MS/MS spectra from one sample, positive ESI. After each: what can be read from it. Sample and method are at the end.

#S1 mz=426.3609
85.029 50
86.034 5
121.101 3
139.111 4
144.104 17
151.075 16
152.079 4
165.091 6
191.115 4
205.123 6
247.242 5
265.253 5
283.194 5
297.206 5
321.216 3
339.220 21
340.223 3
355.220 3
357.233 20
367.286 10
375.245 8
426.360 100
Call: Tentative composition C25H48NO4+. Confidence 0.74. It comes off at 7.2 min.
Fragment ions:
85.029 C4H5O2+
121.101 C9H13+
139.111 C9H15O+
151.075 C9H11O2+
165.091 C10H13O2+
205.123 C13H17O2+
247.242 C18H31+
265.253 C18H33O+
297.206 C17H29O4+
367.286 C22H39O4+
426.360 C25H48NO4+ precursor

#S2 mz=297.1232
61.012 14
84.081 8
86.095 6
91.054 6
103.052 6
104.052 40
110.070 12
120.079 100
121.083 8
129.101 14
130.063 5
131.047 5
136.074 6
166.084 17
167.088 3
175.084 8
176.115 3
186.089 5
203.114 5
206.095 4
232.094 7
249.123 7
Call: Likely H-Met-Phe-OH, CSCCC(N)C(=O)NC(Cc1ccccc1)C(=O)O or a close isomer (C14H20N2O3S, [M+H]+). Confidence 0.86. It comes off at 2.7 min.
Possible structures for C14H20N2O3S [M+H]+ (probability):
0.31 H-Met-Phe-OH, CSCCC(N)C(=O)NC(Cc1ccccc1)C(=O)O
0.69 none of these
Fragment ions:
61.012 C2H5S+
84.081 C5H10N+
86.095 C5H12N+
91.054 C7H7+
103.052 C3H7N2O2+
104.052 C4H10NS+
131.047 C4H7N2O3+
249.123 C13H17N2O3+

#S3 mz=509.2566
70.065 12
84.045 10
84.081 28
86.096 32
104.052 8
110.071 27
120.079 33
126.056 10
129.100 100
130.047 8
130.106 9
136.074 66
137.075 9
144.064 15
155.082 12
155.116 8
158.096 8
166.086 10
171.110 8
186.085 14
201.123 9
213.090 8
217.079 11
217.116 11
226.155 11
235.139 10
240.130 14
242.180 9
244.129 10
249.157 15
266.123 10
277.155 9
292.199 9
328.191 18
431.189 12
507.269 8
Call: Tentative composition C24H37N4O8+. A better scan would help confirm this. Confidence 0.74. It comes off at 2.6 min.
Fragment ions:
70.065 C4H8N+
84.045 C4H6NO+
84.081 C5H10N+
86.096 C5H12N+
110.071 C5H8N3+
126.056 C6H8NO2+
155.082 C7H11N2O2+
158.096 C11H12N+
166.086 C9H12NO2+
201.123 C9H17N2O3+
213.090 C14H13O2+
226.155 C11H20N3O2+
235.139 C8H19N4O4+
244.129 C10H18N3O4+
249.157 C9H21N4O4+
266.123 C10H20NO7+
277.155 C15H21N2O3+
328.191 C20H26NO3+
431.189 C21H27N4O6+

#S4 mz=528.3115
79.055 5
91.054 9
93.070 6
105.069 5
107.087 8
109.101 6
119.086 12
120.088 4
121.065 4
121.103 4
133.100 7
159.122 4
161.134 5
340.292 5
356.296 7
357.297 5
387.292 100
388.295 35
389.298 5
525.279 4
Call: A weak lead: LPE 22:5, C27H46NO7P, [M+H]+. Confidence 0.62. It comes off at 6.5 min.
Fragment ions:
79.055 C6H7+
91.054 C7H7+
93.070 C7H9+
105.069 C8H9+
107.087 C8H11+
109.101 C8H13+
119.086 C9H11+
121.065 C8H9O+
121.103 C9H13+
133.100 C10H13+
161.134 C12H17+
356.296 C24H38NO+
357.297 C21H41O4+
387.292 C25H39O3+

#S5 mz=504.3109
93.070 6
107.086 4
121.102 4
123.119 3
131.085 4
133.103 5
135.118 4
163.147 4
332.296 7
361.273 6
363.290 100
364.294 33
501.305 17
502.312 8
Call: Tentative composition C25H47NO7P+. A better scan would help confirm this. Confidence 0.82. It comes off at 6.4 min.
Fragment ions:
93.070 C7H9+
121.102 C9H13+
133.103 C10H13+
332.296 C22H38NO+
361.273 C23H37O3+
363.290 C23H39O3+

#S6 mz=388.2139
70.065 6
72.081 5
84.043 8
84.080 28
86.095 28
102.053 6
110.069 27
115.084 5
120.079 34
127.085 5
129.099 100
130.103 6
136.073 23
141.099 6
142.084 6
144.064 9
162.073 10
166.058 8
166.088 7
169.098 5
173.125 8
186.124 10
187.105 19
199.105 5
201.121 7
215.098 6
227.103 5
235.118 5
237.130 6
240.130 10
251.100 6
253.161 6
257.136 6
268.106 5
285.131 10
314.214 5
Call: Tentative composition C22H30NO5+. The call may need more than this one scan. It comes off at 2.9 min.

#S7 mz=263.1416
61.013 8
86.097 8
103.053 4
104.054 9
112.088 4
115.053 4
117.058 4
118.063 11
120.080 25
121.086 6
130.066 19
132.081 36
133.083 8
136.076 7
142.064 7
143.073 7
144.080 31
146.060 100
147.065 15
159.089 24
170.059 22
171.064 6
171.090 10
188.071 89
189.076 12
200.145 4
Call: Tentative composition C14H19N2O3+. The call may need more than this one scan. Confidence 0.53. It comes off at 1.7 min.
Possible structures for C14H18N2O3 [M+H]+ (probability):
0.15 COc1cc(C=CC(=O)N2CCNCC2)ccc1O
0.85 none of these
Fragment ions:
86.097 C5H12N+
103.053 C8H7+
115.053 C9H7+
130.066 C9H8N+
132.081 C9H10N+
136.076 C8H10NO+
142.064 C10H8N+
144.080 C10H10N+
146.060 C9H8NO+
170.059 C11H8NO+
188.071 C11H10NO2+

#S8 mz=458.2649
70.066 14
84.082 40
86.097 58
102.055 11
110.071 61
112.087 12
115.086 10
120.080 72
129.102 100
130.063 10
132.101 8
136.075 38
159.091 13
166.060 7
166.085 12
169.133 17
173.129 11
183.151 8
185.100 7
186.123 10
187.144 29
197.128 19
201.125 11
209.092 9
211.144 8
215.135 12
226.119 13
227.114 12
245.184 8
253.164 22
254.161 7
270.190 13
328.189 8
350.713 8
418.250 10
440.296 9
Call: Tentative composition C25H36N3O5+. Another ion of the same compound would help confirm this. Confidence 0.69. It comes off at 3.6 min.
Fragment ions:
70.066 C4H8N+
84.082 C5H10N+
86.097 C5H12N+
102.055 C4H8NO2+
110.071 C5H8N3+
112.087 C5H10N3+
115.086 C5H11N2O+
132.101 C6H14NO2+
136.075 C8H10NO+
159.091 C10H11N2+
166.060 C7H8N3O2+
166.085 C9H12NO2+
169.133 C9H17N2O+
173.129 C8H17N2O2+
183.151 C10H19N2O+
186.123 C8H16N3O2+
187.144 C9H19N2O2+
197.128 C10H17N2O2+
201.125 C9H17N2O3+
209.092 C10H13N2O3+
211.144 C11H19N2O2+
226.119 C10H16N3O3+
245.184 C12H25N2O3+

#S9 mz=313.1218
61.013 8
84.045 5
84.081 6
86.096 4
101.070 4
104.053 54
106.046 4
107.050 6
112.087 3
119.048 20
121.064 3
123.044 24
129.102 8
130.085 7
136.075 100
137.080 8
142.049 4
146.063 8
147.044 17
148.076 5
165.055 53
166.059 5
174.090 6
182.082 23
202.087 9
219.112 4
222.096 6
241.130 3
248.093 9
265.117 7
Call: Likely Methionyl-tyrosine, CSCCC(N)C(=O)NC(Cc1ccc(O)cc1)C(=O)O or a close isomer (C14H20N2O4S, [M+H]+). Confidence 0.76. It comes off at 0.9 min.
Possible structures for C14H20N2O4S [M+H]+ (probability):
0.76 Methionyl-tyrosine, CSCCC(N)C(=O)NC(Cc1ccc(O)cc1)C(=O)O
0.24 none of these
Fragment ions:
84.045 C4H6NO+
84.081 C5H10N+
104.053 C4H10NS+
107.050 C7H7O+
119.048 C8H7O+
123.044 C7H7O2+
130.085 C6H12NO2+
136.075 C8H10NO+
146.063 C6H12NOS+
147.044 C9H7O2+
148.076 C9H10NO+
165.055 C9H9O3+
174.090 C11H12NO+
182.082 C9H12NO3+
202.087 C12H12NO2+
219.112 C12H15N2O2+
222.096 C12H16NOS+
265.117 C13H17N2O4+

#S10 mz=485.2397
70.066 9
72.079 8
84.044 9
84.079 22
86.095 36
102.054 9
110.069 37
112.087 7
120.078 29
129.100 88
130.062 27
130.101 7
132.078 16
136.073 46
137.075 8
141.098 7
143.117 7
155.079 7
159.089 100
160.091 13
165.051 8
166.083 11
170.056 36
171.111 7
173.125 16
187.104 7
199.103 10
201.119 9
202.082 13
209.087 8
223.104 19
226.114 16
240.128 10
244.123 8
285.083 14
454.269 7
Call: Tentative composition C20H38KN4O7+. Another ion of the same compound would help confirm this. Confidence 0.52. It comes off at 3.1 min.
Fragment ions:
70.066 C4H8N+
72.079 C4H10N+
84.044 C4H6NO+
84.079 C5H10N+
86.095 C5H12N+
112.087 C5H10N3+
130.062 C4H8N3O2+
132.078 C4H10N3O2+
143.117 C7H15N2O+
159.089 C5H11N4O2+
165.051 C4H9N2O5+
166.083 C4H12N3O4+
170.056 C6H8N3O3+
199.103 C4H15N4O5+
202.082 C7H12N3O4+
209.087 C5H13N4O5+
223.104 C6H15N4O5+
244.123 C12H19KN3+
285.083 C10H18KN2O5+

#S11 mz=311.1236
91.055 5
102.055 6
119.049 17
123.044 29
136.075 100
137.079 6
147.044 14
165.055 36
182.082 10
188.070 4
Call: [M+H]+ of C14H18N2O6, probably Glutamyltyrosine, NC(CCC(=O)NC(Cc1ccc(O)cc1)C(=O)O)C(=O)O. A better scan would help confirm this. Confidence 0.72. It comes off at 1.0 min.
Possible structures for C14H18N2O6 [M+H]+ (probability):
0.72 Glutamyltyrosine, NC(CCC(=O)NC(Cc1ccc(O)cc1)C(=O)O)C(=O)O
0.28 none of these
Fragment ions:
91.055 C7H7+ benzyl/tropylium
102.055 C4H8NO2+
119.049 C8H7O+
123.044 C7H7O2+
136.075 C8H10NO+ tyrosine immonium
147.044 C9H7O2+
165.055 C9H9O3+
182.082 C9H12NO3+

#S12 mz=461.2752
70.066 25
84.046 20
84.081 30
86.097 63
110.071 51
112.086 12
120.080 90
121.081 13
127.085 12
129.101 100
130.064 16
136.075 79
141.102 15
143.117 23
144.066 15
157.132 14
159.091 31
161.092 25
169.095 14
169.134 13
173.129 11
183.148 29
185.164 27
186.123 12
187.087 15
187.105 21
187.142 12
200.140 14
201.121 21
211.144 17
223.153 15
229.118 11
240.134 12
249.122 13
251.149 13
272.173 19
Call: Tentative composition C22H38N4NaO5+. Another ion of the same compound would help confirm this. Confidence 0.71. It comes off at 3.3 min.
Fragment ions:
70.066 C4H8N+
84.046 C4H6NO+
84.081 C5H10N+
86.097 C5H12N+
143.117 C7H15N2O+
144.066 C6H10NO3+
157.132 C8H17N2O+
161.092 C6H13N2O3+
169.134 C9H17N2O+
185.164 C10H21N2O+
187.087 C11H11N2O+
187.105 C6H16N2NaO3+
272.173 C14H23N3NaO+

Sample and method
Source: Mus musculus
Instrument: impact
Method: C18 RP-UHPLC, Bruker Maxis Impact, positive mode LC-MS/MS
Keywords: GNPS, Metabolomics, mus musculus
